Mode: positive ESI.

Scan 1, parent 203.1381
top (above 50% of base peak)	86.0974 [C5H12N+]
high (20-50%)	203.1370
mid (5-20%)	90.0551 [C3H8NO2+],125.0604 [C7H9O2+],126.0659,130.0489,148.0608,158.0867,158.1178 [C8H16NO2+],166.0657,171.0595
low (below 5%)	87.0992,113.1165,125.0367,138.0008,139.0746,156.0671,185.9957,186.0435,186.0882,187.0963,189.0517
ID: C9H19N2O3+; most likely C9H18N2O3 as [M+H]+. No structure assigned. Likely class: Carboxylic acids and derivatives. This scan alone may not settle the call. Confidence 0.80. tR 33 s.

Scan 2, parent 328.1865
top (above 50% of base peak)	284.1980 [C14H26N3O3+]
high (20-50%)	110.0969 [C7H12N+],328.1856 [precursor]
mid (5-20%)	154.0881,239.1742,285.2010
low (below 5%)	111.1027,138.0903,147.1113,166.0462,177.0574,177.1022,182.0831,183.1110,195.9974,213.0855,231.0928,265.2496,282.1889,308.1317,309.1028,326.1802
ID: Tentative composition C15H26N3O5+. This scan alone may not settle the call. Confidence 0.78. tR 34 s.

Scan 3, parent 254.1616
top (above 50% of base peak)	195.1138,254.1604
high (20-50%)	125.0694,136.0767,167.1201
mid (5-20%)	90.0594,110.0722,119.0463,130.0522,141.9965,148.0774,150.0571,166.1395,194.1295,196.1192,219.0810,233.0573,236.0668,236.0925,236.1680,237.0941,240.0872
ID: Tentative composition C11H20N5O2+. This scan alone may not settle the call. tR 34 s.

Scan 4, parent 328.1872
top (above 50% of base peak)	110.0966 [C7H12N+],284.1967 [C14H26N3O3+]
high (20-50%)	239.1762 [C13H23N2O2+],285.1997
mid (5-20%)	84.0830,111.1019,154.0876 [C8H12NO2+],258.0416,326.1364
low (below 5%)	82.0673,138.0863,140.0706 [C7H10NO2+],151.0517,157.1349,216.0965,223.1880,229.0896,237.0627,284.1297,311.0821,320.6585,326.1852
ID: Tentative composition C15H26N3O5+. This scan alone may not settle the call. Confidence 0.78. tR 35 s.

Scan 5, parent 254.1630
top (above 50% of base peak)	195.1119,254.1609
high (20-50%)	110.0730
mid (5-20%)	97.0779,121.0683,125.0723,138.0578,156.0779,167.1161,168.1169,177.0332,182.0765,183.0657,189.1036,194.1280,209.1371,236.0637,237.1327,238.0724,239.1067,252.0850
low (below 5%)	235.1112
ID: No confident match or formula. tR 35 s.

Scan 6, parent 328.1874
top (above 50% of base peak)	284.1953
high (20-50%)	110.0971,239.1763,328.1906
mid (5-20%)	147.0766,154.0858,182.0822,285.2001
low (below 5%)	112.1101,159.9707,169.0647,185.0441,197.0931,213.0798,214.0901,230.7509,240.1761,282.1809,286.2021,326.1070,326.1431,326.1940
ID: Tentative composition C15H26N3O5+. This scan alone may not settle the call. tR 36 s.

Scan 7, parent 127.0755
top (above 50% of base peak)	127.0758 [precursor]
high (20-50%)	81.0709 [C6H9+],109.0655 [C7H9O+]
low (below 5%)	82.0679,84.0827,85.0645,99.0808 [C6H11O+],103.8874,110.0674,116.9676
ID: C7H11O2+; most likely C7H10O2 as [M+H]+. No structure assigned. This scan alone may not settle the call. Confidence 0.92. tR 36 s.
Candidates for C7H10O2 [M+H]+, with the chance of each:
- 1-Cyclohexene-1-carboxylic acid, O=C(O)C1=CCCCC1, p=0.19
- 5,5-dimethyl-3-methylenedihydrofuran-2-one, C=C1CC(C)(C)OC1=O, p=0.03
- not listed, p=0.78

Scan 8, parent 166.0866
top (above 50% of base peak)	120.0807 [C8H10N+],166.0868 [precursor]
mid (5-20%)	120.0454 [C7H6NO+],121.0836,124.0504,149.0574
low (below 5%)	84.9627,110.0369,120.9814,131.0507,144.0838
ID: Tentatively Phenylalanine, NC(Cc1ccccc1)C(=O)O (C9H11NO2, [M+H]+). This scan alone may not settle the call. Confidence 0.65. tR 37 s.
Candidates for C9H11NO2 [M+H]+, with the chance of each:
- Phenylalanine, NC(Cc1ccccc1)C(=O)O, p=0.65
- not listed, p=0.35

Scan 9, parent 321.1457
top (above 50% of base peak)	128.0708 [C6H10NO2+]
high (20-50%)	194.0814 [C10H12NO3+],321.1450 [precursor]
mid (5-20%)	121.0136 [C3H5O5+],122.0570,122.0987,129.0740,130.0744,145.0748,156.0705,158.0844,170.0805,186.1208,193.1372,202.0914,216.0338,223.0987,244.1434,277.1570,304.0853,319.0467,319.1270
ID: C16H21N2O5+; most likely C16H20N2O5 as [M+H]+. No structure assigned. This scan alone may not settle the call. Confidence 0.73. tR 38 s.

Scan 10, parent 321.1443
top (above 50% of base peak)	128.0704 [C6H10NO2+],321.1453 [precursor]
mid (5-20%)	82.0659 [C5H8N+],84.0811 [C5H10N+],129.0592,148.0736,158.0560,170.0824 [C8H12NO3+],175.0941,194.0835 [C13H10N2+•],195.0896,215.1411,231.1495 [C14H19N2O+],260.1190,277.1582,304.9822,313.6790
low (below 5%)	85.0286 [C4H5O2+],223.1135,229.0975 [C13H13N2O2+],319.0125,319.1255
ID: C16H21N2O5+; most likely C16H20N2O5 as [M+H]+. No structure assigned. Confidence 0.79. tR 38 s.

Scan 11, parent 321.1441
top (above 50% of base peak)	128.0704 [C6H10NO2+]
high (20-50%)	194.0803,277.1546 [C15H21N2O3+]
mid (5-20%)	82.0675,129.0747,148.0752 [C9H10NO+],150.0918 [C9H12NO+],187.1432,223.0859,259.0702,278.1546,290.1302
low (below 5%)	79.0539,86.0051,116.0713 [C5H10NO2+],119.0858 [C9H11+],120.0799,196.0634,246.1216,257.1627,276.1654,319.1176
ID: Tentative composition C16H21N2O5+. Confidence 0.64. tR 40 s.

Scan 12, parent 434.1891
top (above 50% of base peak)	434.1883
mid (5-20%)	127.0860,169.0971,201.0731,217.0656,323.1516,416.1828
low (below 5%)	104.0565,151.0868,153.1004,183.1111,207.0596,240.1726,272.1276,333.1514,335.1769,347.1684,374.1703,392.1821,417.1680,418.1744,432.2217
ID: Fragments with one fitting formula: 151.0868 C8H11N2O+. tR 42 s.

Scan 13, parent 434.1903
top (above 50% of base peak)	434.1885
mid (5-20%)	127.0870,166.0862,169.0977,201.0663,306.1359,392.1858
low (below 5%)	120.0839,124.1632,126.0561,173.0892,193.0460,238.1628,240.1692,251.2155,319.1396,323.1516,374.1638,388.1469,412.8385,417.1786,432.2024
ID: Fragments with one fitting formula: 169.0977 C8H13N2O2+, 127.0870 C6H11N2O+. tR 43 s.

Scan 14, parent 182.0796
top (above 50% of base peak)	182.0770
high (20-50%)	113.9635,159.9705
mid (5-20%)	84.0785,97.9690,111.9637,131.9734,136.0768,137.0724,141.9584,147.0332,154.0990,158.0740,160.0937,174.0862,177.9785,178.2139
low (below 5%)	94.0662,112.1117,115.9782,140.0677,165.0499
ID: Reads as inorganic or metal-containing ion. This scan alone may not settle the call. Confidence 0.76. tR 44 s.

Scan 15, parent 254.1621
top (above 50% of base peak)	195.1136 [C10H15N2O2+],254.1623 [precursor]
high (20-50%)	167.1178 [C9H15N2O+]
mid (5-20%)	109.0750,120.0761 [C3H10N3O2+],124.0749,125.0704 [C6H9N2O+],194.1297 [C10H16N3O+],196.1148,209.1373,236.0711,238.1188
low (below 5%)	84.0796,95.0380,138.0909 [C8H12NO+],156.0023,172.0410,174.1010,192.0583,218.0962,236.1019,252.1558
ID: Tentative composition C11H20N5O2+. This scan alone may not settle the call. Confidence 0.73. tR 44 s.
Candidates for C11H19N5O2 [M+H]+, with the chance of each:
- Verpacamide A, NC(N)=NCCCC1NC(=O)C2CCCN2C1=O, p=0.32
- not listed, p=0.68

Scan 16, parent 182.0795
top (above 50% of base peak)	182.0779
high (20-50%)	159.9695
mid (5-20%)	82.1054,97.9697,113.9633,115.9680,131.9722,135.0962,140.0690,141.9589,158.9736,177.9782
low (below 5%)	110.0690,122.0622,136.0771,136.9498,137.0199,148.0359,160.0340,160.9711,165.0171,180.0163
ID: Reads as inorganic or metal-containing ion. This scan alone may not settle the call. Confidence 0.75. tR 45 s.

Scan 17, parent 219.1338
top (above 50% of base peak)	132.1021,219.1326
high (20-50%)	173.1288
mid (5-20%)	86.0961,174.0253,174.1354,201.1234,202.1328
low (below 5%)	78.0180,86.0606,116.0698,117.0772,121.0379,133.1130,175.0490,175.0836,175.1108,186.0826,208.0486,212.9076,217.1077,217.1655
ID: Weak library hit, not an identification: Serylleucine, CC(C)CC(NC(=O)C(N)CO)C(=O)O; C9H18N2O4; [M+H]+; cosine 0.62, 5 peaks. Candidate ion formulas, none certain: C9H19N2O4+ (42% of fragment height). If right, neutral C9H18N2O4, [M+H]+. Under C9H19N2O4+: main product ions: 201.1234 C9H17N2O3+, 173.1288 C8H17N2O2+, 132.1021 C6H14NO2+, 86.0961 C5H12N+, 86.0606 C4H8NO+, 78.0180 CH4NO3+. Mass differences fit H2O to 201.1234, CH2O2 to 173.1288. tR 47 s.

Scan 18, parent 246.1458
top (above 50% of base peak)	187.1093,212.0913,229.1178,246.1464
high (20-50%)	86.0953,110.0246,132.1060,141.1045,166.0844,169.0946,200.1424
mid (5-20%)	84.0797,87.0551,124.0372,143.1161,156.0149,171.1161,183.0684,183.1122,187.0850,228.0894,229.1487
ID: Ion formula C10H20N3O4+; adduct and structure open. This scan alone may not settle the call. tR 48 s.

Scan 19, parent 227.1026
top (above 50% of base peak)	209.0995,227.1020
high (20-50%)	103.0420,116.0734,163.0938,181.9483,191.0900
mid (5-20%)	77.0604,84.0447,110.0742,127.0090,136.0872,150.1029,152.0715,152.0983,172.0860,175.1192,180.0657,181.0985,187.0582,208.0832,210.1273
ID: C10H15N2O4+; most likely C10H14N2O4 as [M+H]+. No structure assigned. Much of the strong signal is not assigned to this ion. tR 49 s.

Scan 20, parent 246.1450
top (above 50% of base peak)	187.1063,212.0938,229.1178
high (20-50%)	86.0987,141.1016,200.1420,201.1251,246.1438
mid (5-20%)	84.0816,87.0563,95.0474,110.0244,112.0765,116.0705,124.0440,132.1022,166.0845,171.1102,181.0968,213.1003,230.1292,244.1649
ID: Ion formula C10H20N3O4+; adduct and structure open. tR 49 s.

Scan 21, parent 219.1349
top (above 50% of base peak)	132.1028 [C6H14NO2+],173.1294 [C8H17N2O2+],219.1341 [precursor]
high (20-50%)	90.0551 [C3H8NO2+],116.0708 [C5H10NO2+],184.0974 [C9H14NO3+],202.1079 [C9H16NO4+]
mid (5-20%)	86.1010,95.0526,103.0791,116.0348 [C4H6NO3+],126.0258,128.1052,133.1079,147.0576,150.1117,156.0755,174.1350,201.1210,202.0570,203.1105,209.1154
ID: Tentatively Serylleucine, CC(C)CC(NC(=O)C(N)CO)C(=O)O or a related isomer (C9H18N2O4, [M+H]+). This scan alone may not settle the call. Confidence 0.52. tR 49 s.
Candidates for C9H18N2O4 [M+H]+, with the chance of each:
- Serylleucine, CC(C)CC(NC(=O)C(N)CO)C(=O)O, p=0.30
- CC(C)CC(NC(=O)C(O)CN)C(=O)O, p=0.03
- not listed, p=0.67

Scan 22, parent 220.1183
top (above 50% of base peak)	220.1189 [precursor]
high (20-50%)	90.0554 [C3H8NO2+],202.1077 [C9H16NO4+]
mid (5-20%)	86.0970 [C5H12N+],132.1023 [C6H14NO2+],160.0965 [C7H14NO3+],173.1295,184.0959,201.1230
low (below 5%)	91.0520,95.0487 [C6H7O+],98.0241 [C4H4NO2+],112.0767 [C6H10NO+],116.0379,124.0783,151.0225,155.0713 [C8H11O3+],159.0648 [C7H11O4+],171.1084,172.0102,174.1297,203.1122
ID: Ion formula C9H18NO5+; adduct and structure open. This scan alone may not settle the call. Confidence 0.97. tR 50 s.
Candidates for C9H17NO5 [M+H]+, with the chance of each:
- pantothenic acid, CC(C)(CO)C(O)C(=O)NCCC(=O)O, p=0.32
- 2-(2,3-dihydroxypropanoylamino)-4-methylpentanoic acid, CC(C)CC(NC(=O)C(O)CO)C(=O)O (in silico), p=0.04
- not listed, p=0.64

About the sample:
Sample origin: Homo sapiens
MS platform: maXis impact HD
Preparation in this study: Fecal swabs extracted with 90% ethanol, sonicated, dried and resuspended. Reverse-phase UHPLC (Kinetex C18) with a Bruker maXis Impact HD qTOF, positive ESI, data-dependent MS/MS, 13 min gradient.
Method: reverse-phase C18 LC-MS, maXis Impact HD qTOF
Material: stool (fecal swab)
Extract: 90% ethanol-water
Data set: American Gut Phase 1 - Metabolomics
Repository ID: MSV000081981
